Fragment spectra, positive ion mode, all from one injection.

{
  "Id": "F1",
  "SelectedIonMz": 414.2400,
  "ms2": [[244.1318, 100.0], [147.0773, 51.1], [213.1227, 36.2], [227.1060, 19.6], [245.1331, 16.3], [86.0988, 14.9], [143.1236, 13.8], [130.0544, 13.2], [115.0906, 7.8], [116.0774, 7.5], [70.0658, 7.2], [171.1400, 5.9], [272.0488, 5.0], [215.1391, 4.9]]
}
Ion formula probably C18H32N5O6+. This scan alone may not settle the call. Eluted at 1.9 min.
Peaks: 227.1060 = C15H15O2+; 215.1391 = C10H19N2O3+; 213.1227 = C10H17N2O3+; 147.0773 = C5H11N2O3+; 70.0658 = C4H8N+

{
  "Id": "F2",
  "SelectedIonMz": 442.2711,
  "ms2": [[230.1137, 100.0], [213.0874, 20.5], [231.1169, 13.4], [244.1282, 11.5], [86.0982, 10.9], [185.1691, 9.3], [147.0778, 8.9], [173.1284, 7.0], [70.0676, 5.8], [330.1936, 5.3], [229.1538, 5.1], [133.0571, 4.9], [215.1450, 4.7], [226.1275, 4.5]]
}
Likely formula C20H35N5O6 ([M+H]+, ion C20H36N5O6+). Eluted at 1.8 min.
Structure candidates for C20H35N5O6 [M+H]+, most likely first: CCC(C)C(N)C(=O)NC(C(=O)N1CCCC1C(=O)NC(CC(N)=O)C(=O)O)C(C)C (in silico): 0.06; CC(C)CC(N)C(=O)NC(C(=O)N1CCCC1C(=O)NC(CC(N)=O)C(=O)O)C(C)C (in silico): 0.04; other: 0.90
Peaks: 244.1282 = C10H18N3O4+; 230.1137 = C9H16N3O4+; 229.1538 = C11H21N2O3+; 215.1450 = C15H19O+; 213.0874 = C9H13N2O4+; 173.1284 = C8H17N2O2+; 147.0778 = C5H11N2O3+; 86.0982 = C5H12N+

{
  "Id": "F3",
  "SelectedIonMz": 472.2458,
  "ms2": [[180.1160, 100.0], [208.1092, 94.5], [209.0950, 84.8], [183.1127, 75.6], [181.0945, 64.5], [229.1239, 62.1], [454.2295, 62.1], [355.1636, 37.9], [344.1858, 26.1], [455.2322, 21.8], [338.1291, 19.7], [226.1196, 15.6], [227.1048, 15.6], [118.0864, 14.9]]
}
Ion formula probably C20H34N5O8+. This scan alone may not settle the call. Eluted at 1.9 min.
Peaks: 454.2295 = C20H32N5O7+ (loss of H2O); 338.1291 = C10H20N5O8+; 229.1239 = C15H17O2+; 226.1196 = C10H16N3O3+; 209.0950 = C15H13O+; 208.1092 = C10H14N3O2+; 183.1127 = C9H15N2O2+; 118.0864 = C5H12NO2+

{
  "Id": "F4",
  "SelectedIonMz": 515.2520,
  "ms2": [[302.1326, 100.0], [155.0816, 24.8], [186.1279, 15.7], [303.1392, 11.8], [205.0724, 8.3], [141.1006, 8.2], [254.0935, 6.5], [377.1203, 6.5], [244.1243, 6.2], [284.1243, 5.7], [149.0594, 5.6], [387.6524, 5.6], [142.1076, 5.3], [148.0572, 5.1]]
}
Likely formula C21H34N6O9 ([M+H]+, ion C21H35N6O9+). This scan alone may not settle the call. Eluted at 1.8 min.
Structure candidates for C21H34N6O9 [M+H]+, most likely first: CC(C)C(NC(=O)C(N)CC(N)=O)C(=O)N1CCCC1C(=O)NCC(=O)NC(CCC(=O)O)C(=O)O (in silico): 0.15; other: 0.85
Peaks: 284.1243 = C12H18N3O5+; 244.1243 = C5H18N5O6+; 186.1279 = C13H16N+; 155.0816 = C7H11N2O2+; 149.0594 = C9H9O2+; 142.1076 = C5H12N5+

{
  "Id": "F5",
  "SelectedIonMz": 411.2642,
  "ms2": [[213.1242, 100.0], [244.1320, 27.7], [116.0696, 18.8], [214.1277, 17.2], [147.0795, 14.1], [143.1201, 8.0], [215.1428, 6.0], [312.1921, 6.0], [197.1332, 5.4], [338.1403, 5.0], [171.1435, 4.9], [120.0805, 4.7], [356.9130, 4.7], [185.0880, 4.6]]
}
Ion formula probably C20H35N4O5+. This scan alone may not settle the call. Eluted at 1.9 min.
Structure candidates for C20H34N4O5 [M+H]+, most likely first: CC(C)C(N)C(=O)NC(C(=O)N1CCCC1C(=O)N1CCCC1C(=O)O)C(C)C: 0.27; CC(C)C(N)C(=O)N1CCCC1C(=O)OC(=O)C1CCCN1C(=O)C(N)C(C)C: 0.05; other: 0.68
Peaks: 312.1921 = C15H26N3O4+ (loss of C5H9NO); 215.1428 = C15H19O+; 213.1242 = C10H17N2O3+; 197.1332 = C15H17+; 147.0795 = C10H11O+; 120.0805 = C8H10N+; 116.0696 = C5H10NO2+

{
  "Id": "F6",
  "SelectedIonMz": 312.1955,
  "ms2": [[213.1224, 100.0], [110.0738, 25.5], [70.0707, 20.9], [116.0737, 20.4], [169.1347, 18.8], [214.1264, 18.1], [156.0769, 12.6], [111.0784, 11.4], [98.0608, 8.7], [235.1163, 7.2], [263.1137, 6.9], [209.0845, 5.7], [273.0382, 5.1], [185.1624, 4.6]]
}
Tentatively Val-pro-pro, CC(C)C(N)C(=O)N1CCCC1C(=O)N1CCCC1C(=O)O or a related isomer (C15H25N3O4, [M+H]+). This scan alone may not settle the call. Eluted at 1.8 min.
Structure candidates for C15H25N3O4 [M+H]+, most likely first: Val-pro-pro, CC(C)C(N)C(=O)N1CCCC1C(=O)N1CCCC1C(=O)O: 0.27; CCCC(N)C(=O)N1CCCC1C(=O)N1CCCC1C(=O)O (in silico): 0.04; other: 0.69
Peaks: 213.1224 = C10H17N2O3+ (loss of C5H9NO); 169.1347 = C9H17N2O+; 156.0769 = C6H10N3O2+; 98.0608 = C5H8NO+

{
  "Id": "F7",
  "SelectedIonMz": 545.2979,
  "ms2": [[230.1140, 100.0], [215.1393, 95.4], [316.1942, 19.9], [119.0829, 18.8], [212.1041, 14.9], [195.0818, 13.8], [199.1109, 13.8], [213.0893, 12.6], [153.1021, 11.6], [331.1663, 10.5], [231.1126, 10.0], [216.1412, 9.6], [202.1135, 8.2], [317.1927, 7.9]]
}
Likely formula C23H40N6O9 ([M+H]+, ion C23H41N6O9+). This scan alone may not settle the call. Eluted at 1.9 min.
Structure candidates for C23H40N6O9 [M+H]+, most likely first: CC(C)C(NC(=O)C1CCCN1C(=O)C(NC(=O)C(CCC(N)=O)NC(=O)C(N)C(C)O)C(C)O)C(=O)O (in silico): 0.15; other: 0.85
Peaks: 231.1126 = C13H15N2O2+; 230.1140 = C9H16N3O4+; 215.1393 = C10H19N2O3+; 212.1041 = C9H14N3O3+; 199.1109 = C14H15O+; 153.1021 = C8H13N2O+; 119.0829 = C4H11N2O2+

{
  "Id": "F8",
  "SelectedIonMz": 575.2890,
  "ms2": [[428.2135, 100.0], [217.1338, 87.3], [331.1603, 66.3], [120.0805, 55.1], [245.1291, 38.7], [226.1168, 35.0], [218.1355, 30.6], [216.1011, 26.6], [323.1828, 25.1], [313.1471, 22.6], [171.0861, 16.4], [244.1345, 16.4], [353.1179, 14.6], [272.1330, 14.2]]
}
Tentatively NC(=O)CCC(NC(=O)C1CCCN1C(=O)C1CCCN1C(=O)C(N)Cc1ccccc1)C(=O)NC(CO)C(=O)O or a related isomer (C27H38N6O8, [M+H]+). This scan alone may not settle the call. Eluted at 1.9 min.
Structure candidates for C27H38N6O8 [M+H]+, most likely first: NC(=O)CCC(NC(=O)C1CCCN1C(=O)C1CCCN1C(=O)C(N)Cc1ccccc1)C(=O)NC(CO)C(=O)O: 0.67; other: 0.33
Peaks: 245.1291 = C14H17N2O2+; 244.1345 = C15H18NO2+; 217.1338 = C13H17N2O+; 216.1011 = C13H14NO2+; 171.0861 = C6H11N4O2+; 120.0805 = C8H10N+

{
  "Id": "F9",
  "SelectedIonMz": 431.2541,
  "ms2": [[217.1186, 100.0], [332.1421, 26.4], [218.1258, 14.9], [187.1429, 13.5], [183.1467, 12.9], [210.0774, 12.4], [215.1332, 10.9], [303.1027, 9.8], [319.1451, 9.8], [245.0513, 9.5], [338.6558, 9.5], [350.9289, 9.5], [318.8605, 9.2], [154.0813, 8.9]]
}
Likely formula C19H34N4O7 ([M+H]+, ion C19H35N4O7+). Class: Polypeptides. This scan alone may not settle the call. Eluted at 1.7 min.
Peaks: 332.1421 = C13H22N3O7+ (loss of C6H13N); 245.0513 = C7H9N4O6+; 217.1186 = C9H17N2O4+; 210.0774 = C10H12NO4+; 187.1429 = C9H19N2O2+; 154.0813 = C3H12N3O4+

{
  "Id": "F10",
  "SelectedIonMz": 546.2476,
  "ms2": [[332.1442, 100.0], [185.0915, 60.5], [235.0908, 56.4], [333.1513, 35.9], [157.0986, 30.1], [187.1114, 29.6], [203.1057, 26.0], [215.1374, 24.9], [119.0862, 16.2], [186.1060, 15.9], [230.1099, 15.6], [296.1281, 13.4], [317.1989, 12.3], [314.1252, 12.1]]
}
Likely formula C22H35N5O11 ([M+H]+, ion C22H36N5O11+). This scan alone may not settle the call. Eluted at 1.8 min.
Structure candidates for C22H35N5O11 [M+H]+, most likely first: CC(C)C(NC(=O)C(N)CC(=O)O)C(=O)N1CCCC1C(=O)NC(CO)C(=O)NC(CCC(=O)O)C(=O)O (in silico): 0.17; other: 0.83
Peaks: 314.1252 = C14H20NO7+; 296.1281 = C18H18NO3+; 235.0908 = C8H15N2O6+; 203.1057 = C13H15O2+; 187.1114 = C13H15O+; 185.0915 = C8H13N2O3+; 157.0986 = C7H13N2O2+; 119.0862 = C9H11+

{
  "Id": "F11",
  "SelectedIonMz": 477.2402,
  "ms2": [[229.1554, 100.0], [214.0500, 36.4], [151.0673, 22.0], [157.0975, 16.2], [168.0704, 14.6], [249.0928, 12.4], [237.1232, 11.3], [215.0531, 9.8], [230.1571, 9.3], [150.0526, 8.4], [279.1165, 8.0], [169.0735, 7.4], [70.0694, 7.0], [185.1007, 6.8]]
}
Likely formula C20H36N4O7S ([M+H]+, ion C20H37N4O7S+). This scan alone may not settle the call. Eluted at 2.0 min.
Structure candidates for C20H36N4O7S [M+H]+, most likely first: CCC(C)C(NC(=O)C1CCCN1C(=O)C(CCS(C)=O)NC(=O)C(N)C(C)O)C(=O)O (in silico): 0.07; CC(C)CC(NC(=O)C1CCCN1C(=O)C(CCS(C)=O)NC(=O)C(N)C(C)O)C(=O)O (in silico): 0.03; other: 0.90
Peaks: 279.1165 = C10H19N2O7+; 237.1232 = C12H17N2O3+; 229.1554 = C11H21N2O3+; 185.1007 = C10H17OS+; 168.0704 = C5H14NO3S+; 157.0975 = C7H13N2O2+

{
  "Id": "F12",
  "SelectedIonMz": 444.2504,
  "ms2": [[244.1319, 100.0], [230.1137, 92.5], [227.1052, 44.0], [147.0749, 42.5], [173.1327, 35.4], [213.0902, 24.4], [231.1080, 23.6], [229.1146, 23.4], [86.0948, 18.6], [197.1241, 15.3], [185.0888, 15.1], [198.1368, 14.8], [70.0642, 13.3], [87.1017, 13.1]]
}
Likely formula C19H33N5O7 ([M+H]+, ion C19H34N5O7+). This scan alone may not settle the call. Eluted at 1.9 min.
Structure candidates for C19H33N5O7 [M+H]+, most likely first: CC(C)C(NC(=O)C1CCCN1C(=O)C(NC(=O)C(N)CCC(N)=O)C(C)O)C(=O)O (in silico): 0.10; other: 0.90
Peaks: 231.1080 = C8H15N4O4+; 230.1137 = C9H16N3O4+; 229.1146 = C5H17N4O6+; 213.0902 = C14H13O2+; 197.1241 = C5H17N4O4+; 173.1327 = C13H17+; 86.0948 = C5H12N+; 70.0642 = C4H8N+

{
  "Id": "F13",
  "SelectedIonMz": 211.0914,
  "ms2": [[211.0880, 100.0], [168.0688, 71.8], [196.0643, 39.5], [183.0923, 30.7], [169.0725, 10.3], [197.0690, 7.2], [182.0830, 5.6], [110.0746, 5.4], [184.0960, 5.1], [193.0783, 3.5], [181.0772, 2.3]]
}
Ion formula probably C10H15N2OS+. This ion alone may not settle the call. Eluted at 1.9 min.

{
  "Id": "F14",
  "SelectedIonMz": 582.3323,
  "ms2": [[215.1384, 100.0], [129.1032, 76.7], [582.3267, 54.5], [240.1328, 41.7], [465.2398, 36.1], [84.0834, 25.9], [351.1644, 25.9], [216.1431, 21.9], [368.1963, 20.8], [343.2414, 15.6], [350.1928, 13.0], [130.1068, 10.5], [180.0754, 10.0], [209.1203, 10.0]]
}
Ion formula probably C26H44N7O8+. This scan alone may not settle the call. Eluted at 1.8 min.
Structure candidates for C26H43N7O8 [M+H]+, most likely first: CC(C)C(NC(=O)C1CCCN1C(=O)C(CCCCN)NC(=O)C(CCC(N)=O)NC(=O)C1CCC(=O)N1)C(=O)O (in silico): 0.11; other: 0.89
Peaks: 582.3267 = precursor; 368.1963 = C16H26N5O5+; 215.1384 = C10H19N2O3+; 129.1032 = C6H13N2O+

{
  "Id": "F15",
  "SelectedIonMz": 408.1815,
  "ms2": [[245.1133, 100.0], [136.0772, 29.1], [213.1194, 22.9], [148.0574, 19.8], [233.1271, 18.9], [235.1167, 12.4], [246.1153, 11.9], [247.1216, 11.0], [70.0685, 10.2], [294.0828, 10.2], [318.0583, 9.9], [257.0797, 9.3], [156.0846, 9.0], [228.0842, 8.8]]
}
Tentatively Tyr-Pro-Glu, NC(Cc1ccc(O)cc1)C(=O)N1CCCC1C(=O)NC(CCC(=O)O)C(=O)O or a related isomer (C19H25N3O7, [M+H]+). This scan alone may not settle the call. Eluted at 1.8 min.
Structure candidates for C19H25N3O7 [M+H]+, most likely first: Tyr-Pro-Glu, NC(Cc1ccc(O)cc1)C(=O)N1CCCC1C(=O)NC(CCC(=O)O)C(=O)O: 0.56; other: 0.44
Peaks: 247.1216 = C17H15N2+; 245.1133 = C10H17N2O5+; 235.1167 = C10H19O6+; 233.1271 = C13H17N2O2+; 136.0772 = C8H10NO+

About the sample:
Species: Pseudomonas aeruginosa
Instrument: microTOF LC
Study design: A full P. aeruginosa PA14 transposon mutant library was grown in plates and extracted with ethyl acetate/methanol. Extracts were analyzed by LC-MS/MS to link individual gene disruptions to changes in metabolite production.
This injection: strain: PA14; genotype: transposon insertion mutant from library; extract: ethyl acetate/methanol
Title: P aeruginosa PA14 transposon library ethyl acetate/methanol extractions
Tags: proteomics
Repository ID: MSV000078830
